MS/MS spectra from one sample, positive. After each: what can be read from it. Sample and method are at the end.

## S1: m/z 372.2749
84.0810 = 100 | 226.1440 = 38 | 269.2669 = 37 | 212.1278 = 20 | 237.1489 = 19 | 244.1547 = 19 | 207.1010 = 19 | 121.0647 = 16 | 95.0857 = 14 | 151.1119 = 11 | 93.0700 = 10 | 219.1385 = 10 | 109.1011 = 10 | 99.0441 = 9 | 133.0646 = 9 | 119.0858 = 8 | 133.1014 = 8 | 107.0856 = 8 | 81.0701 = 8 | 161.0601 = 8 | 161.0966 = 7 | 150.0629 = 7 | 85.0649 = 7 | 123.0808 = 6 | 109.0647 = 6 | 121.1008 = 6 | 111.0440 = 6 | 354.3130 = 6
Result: Tentative composition C20H38NO5+. It comes off at 591 s.
Peaks: 81.0701: C6H9+ | 84.0810: C5H10N+ | 85.0649: C5H9O+ | 93.0700: C7H9+ | 95.0857: C7H11+ | 99.0441: C5H7O2+ | 107.0856: C8H11+ | 109.0647: C7H9O+ | 109.1011: C8H13+ | 111.0440: C6H7O2+ | 119.0858: C9H11+ | 121.0647: C8H9O+ | 121.1008: C9H13+ | 123.0808: C8H11O+ | 133.0646: C9H9O+ | 133.1014: C10H13+ | 151.1119: C10H15O+ | 161.0601: C10H9O2+ | 161.0966: C11H13O+ | 212.1278: C11H18NO3+ | 226.1440: C12H20NO3+ | 244.1547: C12H22NO4+

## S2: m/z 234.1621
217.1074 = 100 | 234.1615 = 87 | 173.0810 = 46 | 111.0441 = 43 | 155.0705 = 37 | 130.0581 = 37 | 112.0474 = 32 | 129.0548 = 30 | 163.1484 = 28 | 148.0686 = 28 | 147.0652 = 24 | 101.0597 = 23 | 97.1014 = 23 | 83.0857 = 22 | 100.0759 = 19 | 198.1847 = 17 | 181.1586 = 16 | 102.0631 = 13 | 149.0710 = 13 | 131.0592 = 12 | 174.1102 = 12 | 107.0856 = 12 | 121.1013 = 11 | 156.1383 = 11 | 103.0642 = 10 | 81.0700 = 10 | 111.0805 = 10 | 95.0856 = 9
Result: Tentative composition C12H25ClNO+. This scan alone may not settle the call. Much of the strong signal is not assigned to this ion. It comes off at 592 s.

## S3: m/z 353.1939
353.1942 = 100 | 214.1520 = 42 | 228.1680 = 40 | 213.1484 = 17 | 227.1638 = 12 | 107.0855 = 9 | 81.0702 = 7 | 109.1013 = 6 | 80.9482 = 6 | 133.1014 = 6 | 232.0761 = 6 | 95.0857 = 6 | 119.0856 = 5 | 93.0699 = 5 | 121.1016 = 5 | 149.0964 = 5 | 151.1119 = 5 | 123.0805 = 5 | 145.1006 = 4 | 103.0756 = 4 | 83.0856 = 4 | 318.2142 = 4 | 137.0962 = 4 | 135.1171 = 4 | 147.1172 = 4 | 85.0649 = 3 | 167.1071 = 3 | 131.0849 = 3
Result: C17H30NaO6+; most likely C17H30O6 as [M+Na]+. No structure assigned. Another ion of the same compound would help confirm this. It comes off at 592 s.
Peaks: 81.0702: C6H9+ | 83.0856: C6H11+ | 85.0649: C5H9O+ | 93.0699: C7H9+ | 95.0857: C7H11+ | 103.0756: C5H11O2+ | 107.0855: C8H11+ | 109.1013: C8H13+ | 119.0856: C9H11+ | 121.1016: C9H13+ | 123.0805: C8H11O+ | 131.0849: C10H11+ | 133.1014: C10H13+ | 135.1171: C10H15+ | 137.0962: C9H13O+ | 145.1006: C11H13+ | 147.1172: C11H15+ | 149.0964: C10H13O+ | 151.1119: C10H15O+ | 167.1071: C10H15O2+ | 213.1484: C12H21O3+ | 227.1638: C13H23O3+ | 353.1942: C17H30NaO6+ precursor

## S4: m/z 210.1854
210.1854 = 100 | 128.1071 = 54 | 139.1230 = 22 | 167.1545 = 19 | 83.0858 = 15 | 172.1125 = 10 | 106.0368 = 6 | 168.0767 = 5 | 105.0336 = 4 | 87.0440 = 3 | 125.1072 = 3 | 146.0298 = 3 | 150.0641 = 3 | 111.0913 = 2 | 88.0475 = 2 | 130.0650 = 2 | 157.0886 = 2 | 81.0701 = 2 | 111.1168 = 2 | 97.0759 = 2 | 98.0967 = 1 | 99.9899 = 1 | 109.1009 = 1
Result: C13H24NO+; most likely C13H23NO as [M+H]+. No structure assigned. This scan alone may not settle the call. It comes off at 593 s.
Peaks: 83.0858: C6H11+ | 128.1071: C7H14NO+ | 210.1854: C13H24NO+ precursor

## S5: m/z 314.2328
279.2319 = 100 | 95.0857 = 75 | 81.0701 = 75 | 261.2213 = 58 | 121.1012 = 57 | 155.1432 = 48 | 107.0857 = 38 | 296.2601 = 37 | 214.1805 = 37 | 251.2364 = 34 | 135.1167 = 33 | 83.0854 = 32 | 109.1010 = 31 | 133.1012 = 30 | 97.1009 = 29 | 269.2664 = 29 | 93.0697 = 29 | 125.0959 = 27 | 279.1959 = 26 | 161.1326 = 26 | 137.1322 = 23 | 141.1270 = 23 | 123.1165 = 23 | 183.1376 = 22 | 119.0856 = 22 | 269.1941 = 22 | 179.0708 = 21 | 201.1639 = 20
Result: Composition C17H32NO4+; not identified further. It comes off at 595 s.
Peaks: 81.0701: C6H9+ | 83.0854: C6H11+ | 93.0697: C7H9+ | 95.0857: C7H11+ | 97.1009: C7H13+ | 107.0857: C8H11+ | 109.1010: C8H13+ | 119.0856: C9H11+ | 121.1012: C9H13+ | 123.1165: C9H15+ | 125.0959: C8H13O+ | 133.1012: C10H13+ | 135.1167: C10H15+ | 137.1322: C10H17+ | 141.1270: C9H17O+ | 155.1432: C10H19O+ | 161.1326: C12H17+ | 183.1376: C11H19O2+ | 201.1639: C15H21+ | 214.1805: C12H24NO2+ | 279.1959: C17H27O3+

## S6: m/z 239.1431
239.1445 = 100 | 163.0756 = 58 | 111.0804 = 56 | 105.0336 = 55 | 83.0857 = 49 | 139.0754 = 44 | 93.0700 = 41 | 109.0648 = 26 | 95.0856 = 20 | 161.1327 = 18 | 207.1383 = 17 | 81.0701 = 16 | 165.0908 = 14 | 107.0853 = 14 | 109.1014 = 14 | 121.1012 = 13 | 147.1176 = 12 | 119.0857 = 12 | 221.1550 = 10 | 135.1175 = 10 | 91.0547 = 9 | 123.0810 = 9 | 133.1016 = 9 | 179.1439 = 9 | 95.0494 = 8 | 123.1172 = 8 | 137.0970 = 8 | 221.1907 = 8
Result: Tentative composition C17H19O+. It comes off at 596 s.
Peaks: 81.0701: C6H9+ | 83.0857: C6H11+ | 91.0547: C7H7+ | 93.0700: C7H9+ | 95.0494: C6H7O+ | 95.0856: C7H11+ | 105.0336: C7H5O+ | 107.0853: C8H11+ | 109.0648: C7H9O+ | 109.1014: C8H13+ | 111.0804: C7H11O+ | 119.0857: C9H11+ | 121.1012: C9H13+ | 123.0810: C8H11O+ | 123.1172: C9H15+ | 133.1016: C10H13+ | 135.1175: C10H15+ | 137.0970: C9H13O+ | 147.1176: C11H15+ | 239.1445: C17H19O+ precursor

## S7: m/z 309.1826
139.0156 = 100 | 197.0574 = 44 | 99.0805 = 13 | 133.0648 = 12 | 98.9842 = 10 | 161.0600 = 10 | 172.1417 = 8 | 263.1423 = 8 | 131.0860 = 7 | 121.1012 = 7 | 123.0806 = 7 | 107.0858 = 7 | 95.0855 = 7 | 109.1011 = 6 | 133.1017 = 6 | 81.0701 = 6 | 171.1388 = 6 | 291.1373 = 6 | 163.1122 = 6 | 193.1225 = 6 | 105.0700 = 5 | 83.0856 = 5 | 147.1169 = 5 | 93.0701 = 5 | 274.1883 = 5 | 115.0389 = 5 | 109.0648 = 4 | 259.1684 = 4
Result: Tentative composition C14H30O5P+. It comes off at 597 s.
Peaks: 81.0701: C6H9+ | 83.0856: C6H11+ | 93.0701: C7H9+ | 95.0855: C7H11+ | 98.9842: H4O4P+ | 99.0805: C6H11O+ | 105.0700: C8H9+ | 107.0858: C8H11+ | 109.0648: C7H9O+ | 109.1011: C8H13+ | 121.1012: C9H13+ | 123.0806: C8H11O+ | 131.0860: C10H11+ | 133.0648: C9H9O+ | 133.1017: C10H13+ | 139.0156: C3H8O4P+ | 147.1169: C11H15+ | 163.1122: C11H15O+ | 171.1388: C10H19O2+ | 193.1225: C12H17O2+ | 197.0574: C6H14O5P+ | 263.1423: C12H24O4P+

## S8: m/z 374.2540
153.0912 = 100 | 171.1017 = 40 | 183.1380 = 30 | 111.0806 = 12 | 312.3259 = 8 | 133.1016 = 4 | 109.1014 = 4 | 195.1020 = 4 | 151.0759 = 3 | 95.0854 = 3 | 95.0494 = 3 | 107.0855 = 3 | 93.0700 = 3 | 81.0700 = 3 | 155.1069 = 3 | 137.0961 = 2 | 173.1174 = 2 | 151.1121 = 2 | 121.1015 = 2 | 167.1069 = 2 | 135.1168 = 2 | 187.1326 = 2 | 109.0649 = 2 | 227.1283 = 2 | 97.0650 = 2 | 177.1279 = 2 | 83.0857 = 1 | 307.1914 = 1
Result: C19H36NO6+; most likely C19H32O6 as [M+NH4]+. No structure assigned. It comes off at 598 s.
Peaks: 109.1014: C8H13+ | 111.0806: C7H11O+ | 133.1016: C10H13+ | 153.0912: C9H13O2+ | 171.1017: C9H15O3+ | 183.1380: C11H19O2+

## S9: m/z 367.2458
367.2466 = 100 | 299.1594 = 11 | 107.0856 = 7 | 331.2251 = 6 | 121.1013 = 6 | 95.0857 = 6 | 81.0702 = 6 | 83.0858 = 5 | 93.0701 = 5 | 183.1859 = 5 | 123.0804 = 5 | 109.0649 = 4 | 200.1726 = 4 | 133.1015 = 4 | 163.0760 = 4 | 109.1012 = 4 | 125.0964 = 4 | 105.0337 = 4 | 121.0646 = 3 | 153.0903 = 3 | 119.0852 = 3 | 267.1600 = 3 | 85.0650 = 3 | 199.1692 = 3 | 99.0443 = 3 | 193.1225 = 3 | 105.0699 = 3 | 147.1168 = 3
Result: Tentative composition C19H36NaO5+. This scan alone may not settle the call. It comes off at 599 s.
Peaks: 81.0702: C6H9+ | 83.0858: C6H11+ | 85.0650: C5H9O+ | 93.0701: C7H9+ | 95.0857: C7H11+ | 99.0443: C5H7O2+ | 105.0337: C7H5O+ | 105.0699: C8H9+ | 107.0856: C8H11+ | 109.0649: C7H9O+ | 109.1012: C8H13+ | 119.0852: C9H11+ | 121.0646: C8H9O+ | 121.1013: C9H13+ | 123.0804: C8H11O+ | 125.0964: C8H13O+ | 133.1015: C10H13+ | 147.1168: C11H15+ | 153.0903: C9H13O2+ | 163.0760: C10H11O2+ | 193.1225: C12H17O2+ | 199.1692: C12H23O2+ | 367.2466: C19H36NaO5+ precursor

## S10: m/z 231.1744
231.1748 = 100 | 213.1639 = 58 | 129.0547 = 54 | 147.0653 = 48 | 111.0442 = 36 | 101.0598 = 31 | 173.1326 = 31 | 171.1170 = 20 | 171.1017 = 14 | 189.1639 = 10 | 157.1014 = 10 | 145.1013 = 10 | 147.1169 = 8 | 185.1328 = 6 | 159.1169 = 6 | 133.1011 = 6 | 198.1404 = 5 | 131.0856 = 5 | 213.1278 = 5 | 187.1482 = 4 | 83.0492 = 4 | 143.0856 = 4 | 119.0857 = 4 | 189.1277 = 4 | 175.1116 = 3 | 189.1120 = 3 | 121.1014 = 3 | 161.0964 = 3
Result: Tentative composition C16H23O+. It comes off at 600 s.

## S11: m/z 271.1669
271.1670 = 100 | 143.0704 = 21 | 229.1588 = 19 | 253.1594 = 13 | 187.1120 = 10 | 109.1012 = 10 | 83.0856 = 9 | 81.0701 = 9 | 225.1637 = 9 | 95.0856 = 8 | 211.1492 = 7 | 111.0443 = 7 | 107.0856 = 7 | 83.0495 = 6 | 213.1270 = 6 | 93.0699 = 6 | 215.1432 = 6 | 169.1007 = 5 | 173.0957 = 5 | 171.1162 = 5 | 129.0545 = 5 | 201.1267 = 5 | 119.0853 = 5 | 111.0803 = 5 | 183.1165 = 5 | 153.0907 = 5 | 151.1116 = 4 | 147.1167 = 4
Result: C16H24NaO2+; most likely C16H24O2 as [M+Na]+. No structure assigned. This scan alone may not settle the call. It comes off at 600 s.
Peaks: 81.0701: C6H9+ | 83.0495: C5H7O+ | 83.0856: C6H11+ | 93.0699: C7H9+ | 95.0856: C7H11+ | 107.0856: C8H11+ | 109.1012: C8H13+ | 111.0443: C6H7O2+ | 111.0803: C7H11O+ | 119.0853: C9H11+ | 147.1167: C11H15+ | 151.1116: C10H15O+ | 153.0907: C9H13O2+ | 169.1007: C13H13+ | 171.1162: C13H15+ | 173.0957: C12H13O+ | 183.1165: C14H15+ | 187.1120: C13H15O+ | 201.1267: C14H17O+ | 211.1492: C16H19+ | 215.1432: C15H19O+ | 229.1588: C16H21O+ | 271.1670: C16H24NaO2+ precursor

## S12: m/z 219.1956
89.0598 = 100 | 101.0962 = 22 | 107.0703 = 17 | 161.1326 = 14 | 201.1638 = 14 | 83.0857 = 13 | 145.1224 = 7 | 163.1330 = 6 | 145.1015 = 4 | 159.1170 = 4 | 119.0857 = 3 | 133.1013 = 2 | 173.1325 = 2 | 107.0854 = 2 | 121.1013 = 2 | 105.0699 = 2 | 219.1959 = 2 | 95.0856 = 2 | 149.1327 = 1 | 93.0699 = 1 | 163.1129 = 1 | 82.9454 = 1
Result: [M+H]+ of C12H26O3; a weak lead is 1-[2-(2-butoxyethoxy)ethoxy]butane, CCCCOCCOCCOCCCC or something close to it. It comes off at 601 s.
Peaks: 83.0857: C6H11+ | 101.0962: C6H13O+ | 107.0703: C4H11O3+ | 145.1224: C8H17O2+ | 163.1330: C8H19O3+ | 219.1959: C12H27O3+ precursor

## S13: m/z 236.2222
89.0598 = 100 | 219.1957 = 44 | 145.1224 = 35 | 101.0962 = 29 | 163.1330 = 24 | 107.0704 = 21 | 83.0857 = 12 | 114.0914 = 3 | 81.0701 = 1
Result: [M+NH4]+ of C12H26O3, probably 1-[2-(2-butoxyethoxy)ethoxy]butane, CCCCOCCOCCOCCCC. Likely class: Organooxygen compounds. It comes off at 601 s.
Chance of each structure for C12H26O3 [M+NH4]+: 1-[2-(2-butoxyethoxy)ethoxy]butane, CCCCOCCOCCOCCCC: 0.80 | none of these: 0.20
Peaks: 83.0857: C6H11+ | 101.0962: C6H13O+ | 107.0704: C4H11O3+ | 163.1330: C8H19O3+ | 219.1957: C12H27O3+

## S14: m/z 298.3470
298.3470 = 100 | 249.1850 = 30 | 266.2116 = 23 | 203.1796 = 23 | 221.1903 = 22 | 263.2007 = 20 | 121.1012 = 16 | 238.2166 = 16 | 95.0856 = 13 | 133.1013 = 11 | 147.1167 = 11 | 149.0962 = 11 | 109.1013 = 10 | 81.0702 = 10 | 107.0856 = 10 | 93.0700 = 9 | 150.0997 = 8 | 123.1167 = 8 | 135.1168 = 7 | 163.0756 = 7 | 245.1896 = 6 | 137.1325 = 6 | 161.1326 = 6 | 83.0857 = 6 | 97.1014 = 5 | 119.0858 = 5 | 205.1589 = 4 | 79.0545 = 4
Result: Fragments with one fitting formula: 97.1014 C7H13+, 95.0856 C7H11+, 93.0700 C7H9+, 83.0857 C6H11+, 81.0702 C6H9+, 79.0545 C6H7+. It comes off at 603 s.

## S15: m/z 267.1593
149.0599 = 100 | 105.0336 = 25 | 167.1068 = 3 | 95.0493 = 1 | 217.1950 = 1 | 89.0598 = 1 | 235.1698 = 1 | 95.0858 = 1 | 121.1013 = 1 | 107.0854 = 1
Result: Tentatively 2-(2-butoxyethoxy)ethyl benzoate, CCCCOCCOCCOC(=O)c1ccccc1 (C15H22O4, [M+H]+). It comes off at 605 s.
Chance of each structure for C15H22O4 [M+H]+: 2-(2-butoxyethoxy)ethyl benzoate, CCCCOCCOCCOC(=O)c1ccccc1: 0.70 | none of these: 0.30
Peaks: 105.0336: C7H5O+ | 149.0599: C9H9O2+

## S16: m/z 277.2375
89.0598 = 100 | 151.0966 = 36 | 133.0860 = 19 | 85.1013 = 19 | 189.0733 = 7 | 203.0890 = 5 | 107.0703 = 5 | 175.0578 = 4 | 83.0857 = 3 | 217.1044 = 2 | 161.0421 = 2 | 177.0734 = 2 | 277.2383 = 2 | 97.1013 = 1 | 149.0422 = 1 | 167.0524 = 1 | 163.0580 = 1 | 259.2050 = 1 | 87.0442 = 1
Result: [M+H]+ of C15H32O4, probably 2-[2-(2-nonoxyethoxy)ethoxy]ethanol, CCCCCCCCCOCCOCCOCCO. It comes off at 606 s.
Chance of each structure for C15H32O4 [M+H]+: 2-[2-(2-nonoxyethoxy)ethoxy]ethanol, CCCCCCCCCOCCOCCOCCO: 0.73 | 2-[2-[2-(2-methyloctoxy)ethoxy]ethoxy]ethanol, CCCCCCC(C)COCCOCCOCCO: 0.03 | none of these: 0.24
Peaks: 85.1013: C6H13+ | 107.0703: C4H11O3+ | 151.0966: C6H15O4+ | 277.2383: C15H33O4+ precursor

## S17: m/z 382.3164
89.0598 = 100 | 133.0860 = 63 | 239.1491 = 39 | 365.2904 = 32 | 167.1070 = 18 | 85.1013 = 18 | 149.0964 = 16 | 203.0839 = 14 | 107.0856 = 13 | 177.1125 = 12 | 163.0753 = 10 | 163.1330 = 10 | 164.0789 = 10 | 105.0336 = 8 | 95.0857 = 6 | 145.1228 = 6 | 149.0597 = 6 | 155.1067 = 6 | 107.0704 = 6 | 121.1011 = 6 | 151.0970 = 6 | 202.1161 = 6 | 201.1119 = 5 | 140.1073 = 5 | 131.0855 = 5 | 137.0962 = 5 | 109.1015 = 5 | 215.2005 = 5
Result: [M+NH4]+ of C19H40O6; a weak lead is 3,6,9,12,15-Pentaoxatetracosan-1-ol, CCCCCCCCCOCCOCCOCCOCCOCCO or something close to it. It comes off at 607 s.
Chance of each structure for C19H40O6 [M+NH4]+: 3,6,9,12,15-Pentaoxatetracosan-1-ol, CCCCCCCCCOCCOCCOCCOCCOCCO: 0.18 | none of these: 0.82
Peaks: 85.1013: C6H13+ | 89.0598: C4H9O2+ | 95.0857: C7H11+ | 105.0336: C7H5O+ | 107.0704: C4H11O3+ | 107.0856: C8H11+ | 109.1015: C8H13+ | 121.1011: C9H13+ | 131.0855: C10H11+ | 133.0860: C6H13O3+ | 137.0962: C9H13O+ | 145.1228: C8H17O2+ | 149.0964: C10H13O+ | 151.0970: C6H15O4+ | 155.1067: C9H15O2+ | 163.1330: C8H19O3+ | 167.1070: C10H15O2+ | 177.1125: C8H17O4+ | 201.1119: C10H17O4+ | 239.1491: C10H23O6+ | 365.2904: C19H41O6+

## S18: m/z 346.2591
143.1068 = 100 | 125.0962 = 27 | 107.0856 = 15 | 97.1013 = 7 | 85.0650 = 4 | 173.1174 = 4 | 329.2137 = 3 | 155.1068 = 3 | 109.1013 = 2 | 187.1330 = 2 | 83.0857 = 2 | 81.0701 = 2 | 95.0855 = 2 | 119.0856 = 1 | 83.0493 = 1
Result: C18H36NO5+; most likely C18H32O5 as [M+NH4]+. No structure assigned. It comes off at 607 s.
Peaks: 85.0650: C5H9O+ | 97.1013: C7H13+ | 107.0856: C8H11+ | 125.0962: C8H13O+ | 143.1068: C8H15O2+

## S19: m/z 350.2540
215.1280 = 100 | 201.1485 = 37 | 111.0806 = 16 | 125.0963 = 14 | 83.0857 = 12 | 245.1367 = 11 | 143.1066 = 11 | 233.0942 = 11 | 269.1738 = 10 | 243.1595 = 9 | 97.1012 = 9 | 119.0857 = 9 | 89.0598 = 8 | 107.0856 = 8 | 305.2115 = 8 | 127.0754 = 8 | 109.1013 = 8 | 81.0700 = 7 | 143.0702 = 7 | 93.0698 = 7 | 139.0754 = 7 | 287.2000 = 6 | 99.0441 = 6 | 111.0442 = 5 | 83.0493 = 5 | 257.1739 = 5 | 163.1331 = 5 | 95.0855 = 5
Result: Tentative composition C17H36NO6+. Much of the strong signal is not assigned to this ion. It comes off at 608 s.

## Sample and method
Source given for the study: environmental samples
Mass spectrometer: Q Exactive
Sample: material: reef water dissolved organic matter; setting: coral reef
Study: Moorea2021 Diel PearlJam Recharge
